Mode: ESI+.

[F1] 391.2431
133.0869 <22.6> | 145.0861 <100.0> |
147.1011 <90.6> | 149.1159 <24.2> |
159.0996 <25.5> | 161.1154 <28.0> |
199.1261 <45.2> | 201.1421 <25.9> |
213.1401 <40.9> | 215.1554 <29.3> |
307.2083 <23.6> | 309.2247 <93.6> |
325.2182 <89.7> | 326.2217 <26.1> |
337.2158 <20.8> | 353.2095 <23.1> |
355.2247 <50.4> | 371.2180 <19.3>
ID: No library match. Formula: undetermined. Small ions: 149.1159 C7H17O3+, 145.0861 C7H13O3+. It comes off at 476 s.

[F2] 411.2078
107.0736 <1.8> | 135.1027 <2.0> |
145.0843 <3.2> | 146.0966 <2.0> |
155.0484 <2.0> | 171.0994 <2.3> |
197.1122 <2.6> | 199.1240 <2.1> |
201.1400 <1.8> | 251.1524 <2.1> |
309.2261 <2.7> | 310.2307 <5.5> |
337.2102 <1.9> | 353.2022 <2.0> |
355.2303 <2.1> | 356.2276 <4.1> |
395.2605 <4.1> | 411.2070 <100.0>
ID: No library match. Formula: undetermined. Small ions: 146.0966 C10H12N+. It comes off at 476 s.

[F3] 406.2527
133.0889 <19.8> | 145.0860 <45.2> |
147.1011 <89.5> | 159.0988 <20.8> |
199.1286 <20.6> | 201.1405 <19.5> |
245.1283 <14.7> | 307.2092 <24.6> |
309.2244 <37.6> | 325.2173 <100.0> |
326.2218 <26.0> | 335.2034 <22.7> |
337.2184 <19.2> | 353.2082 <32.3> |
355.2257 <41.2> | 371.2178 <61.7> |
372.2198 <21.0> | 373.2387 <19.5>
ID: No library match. Formula: undetermined. Small ions: 145.0860 C7H13O3+. It comes off at 477 s.

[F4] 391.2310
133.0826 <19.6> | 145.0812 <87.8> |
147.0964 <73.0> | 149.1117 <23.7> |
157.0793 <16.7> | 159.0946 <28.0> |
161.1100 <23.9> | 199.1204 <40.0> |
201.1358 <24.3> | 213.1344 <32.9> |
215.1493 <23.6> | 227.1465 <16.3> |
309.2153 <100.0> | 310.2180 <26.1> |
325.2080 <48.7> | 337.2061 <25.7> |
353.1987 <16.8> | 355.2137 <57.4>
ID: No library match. Formula: undetermined. It comes off at 478 s.

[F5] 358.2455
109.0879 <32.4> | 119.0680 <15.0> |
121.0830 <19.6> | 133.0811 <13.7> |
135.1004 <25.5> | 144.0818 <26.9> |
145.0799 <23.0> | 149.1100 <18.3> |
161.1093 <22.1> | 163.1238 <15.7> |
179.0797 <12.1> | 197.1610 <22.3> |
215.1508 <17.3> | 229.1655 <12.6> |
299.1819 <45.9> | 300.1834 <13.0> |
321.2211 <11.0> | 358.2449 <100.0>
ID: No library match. Formula: undetermined. Small ions: 135.1004 C6H15O3+. It comes off at 478 s.

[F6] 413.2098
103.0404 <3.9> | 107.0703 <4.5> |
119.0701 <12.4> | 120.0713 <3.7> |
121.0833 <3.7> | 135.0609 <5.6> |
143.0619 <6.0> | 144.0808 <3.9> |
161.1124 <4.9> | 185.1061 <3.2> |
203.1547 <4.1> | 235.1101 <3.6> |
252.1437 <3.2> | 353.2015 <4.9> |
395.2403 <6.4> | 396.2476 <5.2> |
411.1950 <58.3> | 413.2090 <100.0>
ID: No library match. Formula: undetermined. Small ions: 144.0808 C10H10N+, 119.0701 C5H11O3+, 107.0703 C4H11O3+. It comes off at 478 s.

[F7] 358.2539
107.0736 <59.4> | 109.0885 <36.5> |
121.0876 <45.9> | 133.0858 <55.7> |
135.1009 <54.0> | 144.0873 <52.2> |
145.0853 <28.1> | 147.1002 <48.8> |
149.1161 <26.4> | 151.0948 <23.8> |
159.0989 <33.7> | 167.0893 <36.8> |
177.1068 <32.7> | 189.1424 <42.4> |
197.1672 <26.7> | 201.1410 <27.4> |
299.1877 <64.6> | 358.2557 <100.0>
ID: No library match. Formula: undetermined. Small ions: 149.1161 C7H17O3+, 135.1009 C6H15O3+. It comes off at 479 s.

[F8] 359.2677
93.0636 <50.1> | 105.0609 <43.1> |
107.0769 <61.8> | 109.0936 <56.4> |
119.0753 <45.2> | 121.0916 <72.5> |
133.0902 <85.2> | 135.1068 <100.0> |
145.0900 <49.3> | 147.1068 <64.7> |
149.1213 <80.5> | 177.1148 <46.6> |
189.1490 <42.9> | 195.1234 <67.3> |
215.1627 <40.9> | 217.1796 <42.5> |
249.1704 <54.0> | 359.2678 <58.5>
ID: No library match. Formula: undetermined. It comes off at 481 s.

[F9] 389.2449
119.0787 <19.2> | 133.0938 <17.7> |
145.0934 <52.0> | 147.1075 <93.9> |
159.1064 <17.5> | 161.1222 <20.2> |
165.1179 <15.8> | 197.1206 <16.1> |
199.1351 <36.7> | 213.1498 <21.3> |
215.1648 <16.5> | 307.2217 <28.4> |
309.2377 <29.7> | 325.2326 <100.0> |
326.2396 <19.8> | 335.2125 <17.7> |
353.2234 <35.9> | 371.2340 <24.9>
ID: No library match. Formula: undetermined. Mass differences fit H2O to 371.2340, 2 H2O to 353.2234, 3 H2O to 335.2125. It comes off at 482 s.

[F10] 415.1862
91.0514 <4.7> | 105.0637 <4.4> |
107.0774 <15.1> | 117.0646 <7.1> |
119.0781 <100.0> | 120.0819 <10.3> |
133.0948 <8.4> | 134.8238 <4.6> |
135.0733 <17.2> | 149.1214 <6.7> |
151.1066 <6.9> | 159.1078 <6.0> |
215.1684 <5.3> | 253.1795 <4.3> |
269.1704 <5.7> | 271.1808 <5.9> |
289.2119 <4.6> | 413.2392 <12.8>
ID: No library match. Formula: undetermined. Small ions: 151.1066 C5H15N2O3+, 117.0646 C4H9N2O2+. It comes off at 483 s.

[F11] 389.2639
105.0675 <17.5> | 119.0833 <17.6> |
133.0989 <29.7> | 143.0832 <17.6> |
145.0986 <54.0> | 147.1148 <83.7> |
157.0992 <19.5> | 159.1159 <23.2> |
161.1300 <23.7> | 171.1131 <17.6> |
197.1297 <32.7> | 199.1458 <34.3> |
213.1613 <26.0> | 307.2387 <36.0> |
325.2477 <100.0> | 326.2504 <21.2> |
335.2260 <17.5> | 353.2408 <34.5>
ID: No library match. Formula: undetermined. Mass differences fit 2 H2O to 353.2408, CH2O2 + H2O to 325.2477. Small ions: 159.1159 C12H15+. It comes off at 484 s.

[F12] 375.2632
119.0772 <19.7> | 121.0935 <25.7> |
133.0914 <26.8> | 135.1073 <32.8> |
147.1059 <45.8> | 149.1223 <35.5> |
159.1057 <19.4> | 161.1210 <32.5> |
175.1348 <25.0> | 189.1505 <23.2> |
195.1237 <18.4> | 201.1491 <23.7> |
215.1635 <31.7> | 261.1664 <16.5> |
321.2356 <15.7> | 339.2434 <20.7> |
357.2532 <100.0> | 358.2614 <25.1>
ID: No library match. Formula: undetermined. Mass differences fit H2O to 357.2532, 2 H2O to 339.2434. It comes off at 497 s.

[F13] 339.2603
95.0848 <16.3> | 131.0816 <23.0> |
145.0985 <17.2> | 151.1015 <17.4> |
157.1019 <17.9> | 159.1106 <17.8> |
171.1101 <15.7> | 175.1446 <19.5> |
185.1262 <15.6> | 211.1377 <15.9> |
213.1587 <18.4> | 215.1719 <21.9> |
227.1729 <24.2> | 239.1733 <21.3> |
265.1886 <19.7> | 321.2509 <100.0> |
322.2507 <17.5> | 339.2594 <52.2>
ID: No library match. Formula: undetermined. Mass differences fit H2O to 321.2509. Small ions: 95.0848 C7H11+. It comes off at 499 s.

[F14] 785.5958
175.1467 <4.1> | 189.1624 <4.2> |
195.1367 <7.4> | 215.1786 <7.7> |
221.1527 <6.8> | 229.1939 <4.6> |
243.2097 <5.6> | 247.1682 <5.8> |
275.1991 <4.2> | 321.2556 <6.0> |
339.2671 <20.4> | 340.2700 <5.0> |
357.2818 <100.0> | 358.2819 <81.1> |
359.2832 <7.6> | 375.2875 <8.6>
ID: The ion is C48H81O8+. It comes off at 500 s.

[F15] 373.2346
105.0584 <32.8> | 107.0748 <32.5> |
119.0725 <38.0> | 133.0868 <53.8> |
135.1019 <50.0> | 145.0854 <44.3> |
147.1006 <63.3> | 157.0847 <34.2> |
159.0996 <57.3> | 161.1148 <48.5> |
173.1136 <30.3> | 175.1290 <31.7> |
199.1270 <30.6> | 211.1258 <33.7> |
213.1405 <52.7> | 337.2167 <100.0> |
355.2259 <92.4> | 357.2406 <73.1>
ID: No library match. Formula: undetermined. Small ions: 135.1019 C6H15O3+. It comes off at 504 s.

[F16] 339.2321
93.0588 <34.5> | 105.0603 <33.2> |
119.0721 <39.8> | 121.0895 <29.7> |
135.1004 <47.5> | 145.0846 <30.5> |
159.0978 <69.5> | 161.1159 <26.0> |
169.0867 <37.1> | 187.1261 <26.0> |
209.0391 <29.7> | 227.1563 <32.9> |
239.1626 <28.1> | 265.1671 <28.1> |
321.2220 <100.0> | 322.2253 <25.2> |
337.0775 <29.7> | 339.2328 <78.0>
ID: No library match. Formula: undetermined. Mass differences fit H2O to 321.2220. Small ions: 135.1004 C6H15O3+. It comes off at 505 s.

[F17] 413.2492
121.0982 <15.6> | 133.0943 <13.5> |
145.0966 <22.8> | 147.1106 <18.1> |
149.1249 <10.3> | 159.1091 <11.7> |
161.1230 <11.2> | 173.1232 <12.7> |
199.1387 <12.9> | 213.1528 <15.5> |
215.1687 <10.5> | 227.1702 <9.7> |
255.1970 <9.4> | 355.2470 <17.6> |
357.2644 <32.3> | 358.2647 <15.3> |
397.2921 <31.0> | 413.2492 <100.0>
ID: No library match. Formula: undetermined. It comes off at 506 s.

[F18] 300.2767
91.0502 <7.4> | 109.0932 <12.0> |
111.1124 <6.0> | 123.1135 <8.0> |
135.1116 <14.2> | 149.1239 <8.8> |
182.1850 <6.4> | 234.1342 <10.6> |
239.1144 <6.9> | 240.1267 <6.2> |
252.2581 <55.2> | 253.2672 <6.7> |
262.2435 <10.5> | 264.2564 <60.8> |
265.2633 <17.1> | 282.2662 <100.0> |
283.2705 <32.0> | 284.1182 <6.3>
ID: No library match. Formula: undetermined. Mass differences fit H2O to 282.2662, 2 H2O to 264.2564. It comes off at 507 s.

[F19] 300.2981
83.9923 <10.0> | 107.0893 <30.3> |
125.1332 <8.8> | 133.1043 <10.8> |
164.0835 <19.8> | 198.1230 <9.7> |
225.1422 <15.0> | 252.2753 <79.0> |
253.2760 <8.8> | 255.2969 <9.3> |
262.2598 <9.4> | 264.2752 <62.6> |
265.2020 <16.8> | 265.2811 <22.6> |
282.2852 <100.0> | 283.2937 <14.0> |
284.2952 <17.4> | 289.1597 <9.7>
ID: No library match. Formula: undetermined. Mass differences fit 2 H2O to 264.2752. It comes off at 508 s.

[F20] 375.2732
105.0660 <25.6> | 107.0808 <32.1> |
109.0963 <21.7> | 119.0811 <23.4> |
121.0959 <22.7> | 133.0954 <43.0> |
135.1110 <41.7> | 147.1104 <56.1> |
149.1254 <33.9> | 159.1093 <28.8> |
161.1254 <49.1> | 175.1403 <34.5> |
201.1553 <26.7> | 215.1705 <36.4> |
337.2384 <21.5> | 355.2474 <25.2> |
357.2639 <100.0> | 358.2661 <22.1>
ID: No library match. Formula: undetermined. Mass differences fit H2O to 357.2639. Small ions: 121.0959 C4H13N2O2+, 107.0808 C3H11N2O2+. It comes off at 509 s.

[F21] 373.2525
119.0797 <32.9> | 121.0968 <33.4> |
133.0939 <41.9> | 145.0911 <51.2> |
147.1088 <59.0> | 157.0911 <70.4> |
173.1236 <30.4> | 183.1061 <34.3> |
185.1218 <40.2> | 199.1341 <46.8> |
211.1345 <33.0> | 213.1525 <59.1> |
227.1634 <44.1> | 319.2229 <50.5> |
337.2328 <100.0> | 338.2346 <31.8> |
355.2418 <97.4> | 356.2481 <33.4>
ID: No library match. Formula: undetermined. Mass differences fit H2O to 355.2418, 2 H2O to 337.2328. It comes off at 516 s.

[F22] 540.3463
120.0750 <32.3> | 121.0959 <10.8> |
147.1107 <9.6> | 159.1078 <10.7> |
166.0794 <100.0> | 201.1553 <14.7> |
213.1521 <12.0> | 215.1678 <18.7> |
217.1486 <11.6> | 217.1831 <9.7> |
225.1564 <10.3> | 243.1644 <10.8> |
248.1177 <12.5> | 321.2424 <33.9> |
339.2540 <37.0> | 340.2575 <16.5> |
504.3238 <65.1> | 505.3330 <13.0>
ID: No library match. Formula: undetermined. Mass differences fit 2 H2O to 504.3238. Small ions: 121.0959 C4H13N2O2+. It comes off at 531 s.

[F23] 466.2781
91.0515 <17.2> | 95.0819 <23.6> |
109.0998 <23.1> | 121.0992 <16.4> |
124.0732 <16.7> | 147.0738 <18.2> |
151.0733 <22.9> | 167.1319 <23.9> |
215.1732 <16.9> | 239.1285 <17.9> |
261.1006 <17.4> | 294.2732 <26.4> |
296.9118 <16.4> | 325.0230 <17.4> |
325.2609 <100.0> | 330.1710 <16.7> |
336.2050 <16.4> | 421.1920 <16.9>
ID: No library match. Formula: undetermined. Mass differences fit C2H8NO4P to 325.2609. It comes off at 535 s.

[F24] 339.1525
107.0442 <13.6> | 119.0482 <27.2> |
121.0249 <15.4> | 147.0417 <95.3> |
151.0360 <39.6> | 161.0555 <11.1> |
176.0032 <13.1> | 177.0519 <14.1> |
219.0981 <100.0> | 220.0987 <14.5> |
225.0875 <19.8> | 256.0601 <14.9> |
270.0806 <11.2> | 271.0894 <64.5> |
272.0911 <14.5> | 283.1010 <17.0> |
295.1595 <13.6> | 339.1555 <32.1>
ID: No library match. Formula: undetermined. Mass differences fit C5H8 to 271.0894. It comes off at 539 s.

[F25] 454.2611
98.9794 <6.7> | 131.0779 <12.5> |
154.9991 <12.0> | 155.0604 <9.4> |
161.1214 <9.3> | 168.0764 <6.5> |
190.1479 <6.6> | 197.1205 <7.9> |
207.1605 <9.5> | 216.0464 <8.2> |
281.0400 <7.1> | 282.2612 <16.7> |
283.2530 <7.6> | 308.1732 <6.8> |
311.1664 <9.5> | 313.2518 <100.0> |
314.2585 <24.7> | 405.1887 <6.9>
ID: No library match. Formula: undetermined. It comes off at 544 s.

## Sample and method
Species: Homo sapiens
MS platform: maXis
Preparation in this study: C18 reversed-phase LC-MS/MS, positive polarity, maXis instrument.
Material: stool
Method: C18 LC-MS/MS, positive mode, maXis
Clinical group: inflammatory bowel disease
Data set: IBD Biobank Stool Samples - C18-LC-MS/MS Positive Polarity
